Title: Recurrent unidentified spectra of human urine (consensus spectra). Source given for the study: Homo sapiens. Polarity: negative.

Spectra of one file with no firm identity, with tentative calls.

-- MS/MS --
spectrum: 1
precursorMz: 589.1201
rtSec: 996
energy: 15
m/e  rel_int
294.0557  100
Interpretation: The ion is C24H25N6O8S2-. This scan alone may not settle the call.

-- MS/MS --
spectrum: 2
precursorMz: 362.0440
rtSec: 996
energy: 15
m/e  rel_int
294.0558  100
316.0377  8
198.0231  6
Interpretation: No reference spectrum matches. Formula candidates: C15H12N3O6S- (100% of fragment height).

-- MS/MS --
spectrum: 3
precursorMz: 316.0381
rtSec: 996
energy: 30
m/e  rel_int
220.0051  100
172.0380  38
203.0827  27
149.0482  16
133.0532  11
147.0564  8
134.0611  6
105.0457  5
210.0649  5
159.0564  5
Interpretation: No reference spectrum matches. Formula candidates: C11H12Cl2N5O2- (88% of fragment height). Fragments with one fitting formula: 105.0457 C6H5N2-.

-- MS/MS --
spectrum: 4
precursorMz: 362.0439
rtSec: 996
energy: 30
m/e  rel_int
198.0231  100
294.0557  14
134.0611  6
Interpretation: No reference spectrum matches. Formula candidates: C16H13NO7P- (95% of fragment height).

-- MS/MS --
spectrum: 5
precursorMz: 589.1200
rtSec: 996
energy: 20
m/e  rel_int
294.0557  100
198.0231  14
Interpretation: The ion is C24H25N6O8S2-. This scan alone may not settle the call.
Peak formulas, by exact mass: 198.0231: C8H8NO3S-

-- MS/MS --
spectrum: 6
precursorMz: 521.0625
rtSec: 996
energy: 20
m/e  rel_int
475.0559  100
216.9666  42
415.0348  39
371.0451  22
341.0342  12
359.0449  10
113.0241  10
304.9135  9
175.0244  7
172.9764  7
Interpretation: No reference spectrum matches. No formula scored well. Neutral losses: CH2O2 to 475.0559. Fragments with one fitting formula: 113.0241 C5H5O3-.

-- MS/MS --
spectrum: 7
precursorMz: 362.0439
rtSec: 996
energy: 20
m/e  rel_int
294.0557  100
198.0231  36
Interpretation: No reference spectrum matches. Formula candidates: C15H12N3O6S- (100% of fragment height).

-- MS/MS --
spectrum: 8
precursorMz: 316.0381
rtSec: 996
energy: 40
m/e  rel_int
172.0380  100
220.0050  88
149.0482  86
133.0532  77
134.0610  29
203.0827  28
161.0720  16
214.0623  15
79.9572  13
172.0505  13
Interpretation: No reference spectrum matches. No formula scored well.

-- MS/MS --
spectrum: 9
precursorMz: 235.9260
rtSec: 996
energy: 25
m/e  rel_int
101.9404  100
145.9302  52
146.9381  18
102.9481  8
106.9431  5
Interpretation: Reads as inorganic or metal-containing ion.

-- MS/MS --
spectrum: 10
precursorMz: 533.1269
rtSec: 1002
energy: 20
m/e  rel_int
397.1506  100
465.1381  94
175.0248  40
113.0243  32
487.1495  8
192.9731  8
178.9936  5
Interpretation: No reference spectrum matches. Formula candidates: C20H25N2O15- (92% of fragment height). Fragments with one fitting formula: 113.0243 C5H5O3-. Commonly read as 113.0243 (hexuronic acid or hexose fragment), though other structures fit.

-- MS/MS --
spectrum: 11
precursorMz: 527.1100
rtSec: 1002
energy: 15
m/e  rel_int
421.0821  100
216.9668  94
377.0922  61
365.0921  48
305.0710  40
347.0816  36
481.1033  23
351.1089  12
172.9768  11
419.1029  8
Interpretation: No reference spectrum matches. Formula candidates: C19H29O13P2- (100% of fragment height). Neutral losses: CH2O2 to 481.1033.

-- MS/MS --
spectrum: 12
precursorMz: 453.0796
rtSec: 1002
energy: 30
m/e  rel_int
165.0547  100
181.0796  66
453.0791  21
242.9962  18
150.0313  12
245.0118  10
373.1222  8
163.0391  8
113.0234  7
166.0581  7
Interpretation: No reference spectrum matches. Formula candidates: C19H21N2O7S2- (96% of fragment height).

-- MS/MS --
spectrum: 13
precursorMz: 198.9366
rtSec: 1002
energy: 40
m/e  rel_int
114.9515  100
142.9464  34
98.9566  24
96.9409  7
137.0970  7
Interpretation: Reads as inorganic or metal-containing ion.

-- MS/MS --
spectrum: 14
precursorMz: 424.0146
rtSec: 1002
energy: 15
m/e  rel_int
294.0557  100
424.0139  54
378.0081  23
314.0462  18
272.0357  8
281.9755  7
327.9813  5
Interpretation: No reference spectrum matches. Formula candidates: C12H16N3O8P2S- (100% of fragment height). Neutral losses: CH2O2 to 378.0081.

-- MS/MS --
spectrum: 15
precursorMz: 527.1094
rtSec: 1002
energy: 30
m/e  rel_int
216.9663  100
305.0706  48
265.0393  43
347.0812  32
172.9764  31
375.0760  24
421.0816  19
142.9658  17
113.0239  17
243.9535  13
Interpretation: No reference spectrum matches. Formula candidates: C19H29O13P2- (100% of fragment height).

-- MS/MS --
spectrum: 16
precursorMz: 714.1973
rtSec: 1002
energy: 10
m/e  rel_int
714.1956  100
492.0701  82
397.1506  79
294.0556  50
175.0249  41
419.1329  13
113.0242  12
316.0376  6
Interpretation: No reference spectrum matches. Formula candidates: C41H32NO11- (90% of fragment height). Fragments with one fitting formula: 113.0242 C5H5O3-.

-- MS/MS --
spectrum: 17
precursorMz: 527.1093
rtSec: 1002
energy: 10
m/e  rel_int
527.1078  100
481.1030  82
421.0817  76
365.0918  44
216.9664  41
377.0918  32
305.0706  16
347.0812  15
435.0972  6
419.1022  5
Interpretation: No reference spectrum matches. Formula candidates: C19H27O15S- (100% of fragment height); C22H24ClN2O11- (100% of fragment height). Neutral losses: CH2O2 to 481.1030.

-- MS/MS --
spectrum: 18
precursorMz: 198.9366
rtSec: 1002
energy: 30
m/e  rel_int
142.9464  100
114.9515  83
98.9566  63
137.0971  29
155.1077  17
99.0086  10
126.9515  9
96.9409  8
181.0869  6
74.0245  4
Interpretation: Reads as inorganic or metal-containing ion.

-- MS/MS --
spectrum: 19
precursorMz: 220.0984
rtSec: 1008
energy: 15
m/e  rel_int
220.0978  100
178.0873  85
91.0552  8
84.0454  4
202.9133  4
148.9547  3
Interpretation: [M-H]- of C12H15NO3, probably 2-(acetylamino)-4-phenylbutanoic acid, CC(=O)NC(CCc1ccccc1)C(=O)O. Likely class: Carboxylic acids and derivatives.
Peak formulas, by exact mass: 84.0454: C4H6NO- loss of C8H8O2; 91.0552: C7H7- from *Cc1ccccc1; 178.0873: C10H12NO2- loss of C2H2O; 220.0978: precursor
Chance of each structure for C12H15NO3 [M-H]-: 2-(acetylamino)-4-phenylbutanoic acid, CC(=O)NC(CCc1ccccc1)C(=O)O, p=72%; none of these, p=28%

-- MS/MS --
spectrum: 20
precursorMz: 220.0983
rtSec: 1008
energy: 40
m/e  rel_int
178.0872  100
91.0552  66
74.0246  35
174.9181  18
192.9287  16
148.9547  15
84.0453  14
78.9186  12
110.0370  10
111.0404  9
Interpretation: [M-H]- of C12H15NO3; best candidate, uncertain: 2-(acetylamino)-4-phenylbutanoic acid, CC(=O)NC(CCc1ccccc1)C(=O)O. Likely class: Carboxylic acids and derivatives.
Peak formulas, by exact mass: 74.0246: C2H4NO2- loss of C10H10O; 84.0453: C4H6NO- loss of C8H8O2; 91.0552: C7H7- loss of C5H7NO3; 178.0872: C10H12NO2- loss of C2H2O
Chance of each structure for C12H15NO3 [M-H]-: 2-(acetylamino)-4-phenylbutanoic acid, CC(=O)NC(CCc1ccccc1)C(=O)O, p=70%; none of these, p=30%

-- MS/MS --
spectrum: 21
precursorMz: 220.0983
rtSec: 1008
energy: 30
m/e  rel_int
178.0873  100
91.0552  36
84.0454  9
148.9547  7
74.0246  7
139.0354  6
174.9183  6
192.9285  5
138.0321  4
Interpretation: [M-H]- of C12H15NO3, probably 2-(acetylamino)-4-phenylbutanoic acid, CC(=O)NC(CCc1ccccc1)C(=O)O.
Peak formulas, by exact mass: 74.0246: C2H4NO2- glycinate; 84.0454: C4H6NO- loss of C8H8O2; 91.0552: C7H7- from *Cc1ccccc1; 178.0873: C10H12NO2- loss of C2H2O
Chance of each structure for C12H15NO3 [M-H]-: 2-(acetylamino)-4-phenylbutanoic acid, CC(=O)NC(CCc1ccccc1)C(=O)O, p=72%; none of these, p=28%

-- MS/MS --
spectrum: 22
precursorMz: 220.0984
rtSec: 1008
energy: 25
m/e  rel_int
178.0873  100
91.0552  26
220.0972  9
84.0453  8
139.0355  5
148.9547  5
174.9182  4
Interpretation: [M-H]- of C12H15NO3, probably 2-(acetylamino)-4-phenylbutanoic acid, CC(=O)NC(CCc1ccccc1)C(=O)O. Likely class: Carboxylic acids and derivatives.
Peak formulas, by exact mass: 84.0453: C4H6NO- loss of C8H8O2; 91.0552: C7H7- from *Cc1ccccc1; 178.0873: C10H12NO2- loss of C2H2O; 220.0972: precursor
Chance of each structure for C12H15NO3 [M-H]-: 2-(acetylamino)-4-phenylbutanoic acid, CC(=O)NC(CCc1ccccc1)C(=O)O, p=72%; none of these, p=28%

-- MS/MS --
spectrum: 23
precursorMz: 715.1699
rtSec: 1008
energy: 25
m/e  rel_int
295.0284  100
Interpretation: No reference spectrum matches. Formula candidates: C37H31O15- (100% of fragment height); C30H35O20- (100% of fragment height).

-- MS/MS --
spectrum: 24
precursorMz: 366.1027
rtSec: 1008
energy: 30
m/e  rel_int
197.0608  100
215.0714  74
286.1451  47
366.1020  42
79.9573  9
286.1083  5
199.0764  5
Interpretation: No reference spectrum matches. Formula candidates: C17H20NO6S- (98% of fragment height). The first would be C17H21NO6S as [M-H]-. If C17H20NO6S-: peaks explained: 286.1451 C17H20NO3-, 286.1083 C16H16NO4-, 215.0714 C13H11O3-, 199.0764 C13H11O2-, 197.0608 C13H9O2-. Neutral losses: SO3 to 286.1451.

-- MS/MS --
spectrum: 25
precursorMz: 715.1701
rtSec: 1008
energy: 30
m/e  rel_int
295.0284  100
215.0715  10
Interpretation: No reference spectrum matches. Formula candidates: C37H31O15- (94% of fragment height); C34H35O15S- (100% of fragment height). The first would be C37H32O15 as [M-H]-. If C37H31O15-: fragments: 295.0284 C9H11O11-, 215.0715 C13H11O3-.

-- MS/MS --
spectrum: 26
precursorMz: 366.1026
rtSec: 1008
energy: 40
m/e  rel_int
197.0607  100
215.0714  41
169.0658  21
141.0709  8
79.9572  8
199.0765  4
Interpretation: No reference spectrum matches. Formula candidates: C17H20NO6S- (100% of fragment height). The first would be C17H21NO6S as [M-H]-. If C17H20NO6S-: main product ions: 215.0714 C13H11O3-, 199.0765 C13H11O2-, 197.0607 C13H9O2-, 169.0658 C12H9O-, 141.0709 C11H9-.

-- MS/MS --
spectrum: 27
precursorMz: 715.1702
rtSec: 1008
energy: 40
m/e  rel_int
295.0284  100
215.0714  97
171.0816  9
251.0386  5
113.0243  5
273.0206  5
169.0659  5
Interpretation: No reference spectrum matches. Formula candidates: C34H35O15S- (97% of fragment height).

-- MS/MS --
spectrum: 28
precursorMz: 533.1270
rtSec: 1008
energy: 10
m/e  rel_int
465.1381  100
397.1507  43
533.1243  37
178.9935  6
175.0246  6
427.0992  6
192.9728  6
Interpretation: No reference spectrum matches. Formula candidates: C20H25N2O15- (96% of fragment height).

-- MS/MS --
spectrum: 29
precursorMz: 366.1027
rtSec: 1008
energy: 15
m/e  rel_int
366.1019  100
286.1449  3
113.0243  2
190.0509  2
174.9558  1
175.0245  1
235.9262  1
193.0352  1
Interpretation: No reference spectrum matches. No formula scored well. Neutral losses: SO3 to 286.1449. Fragments with one fitting formula: 113.0243 C5H5O3-. Commonly read as 113.0243 (hexuronic acid or hexose fragment), though other structures fit.

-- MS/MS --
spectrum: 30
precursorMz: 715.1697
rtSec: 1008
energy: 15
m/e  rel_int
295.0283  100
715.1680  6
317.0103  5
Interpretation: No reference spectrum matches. Formula candidates: C34H35O15S- (100% of fragment height).
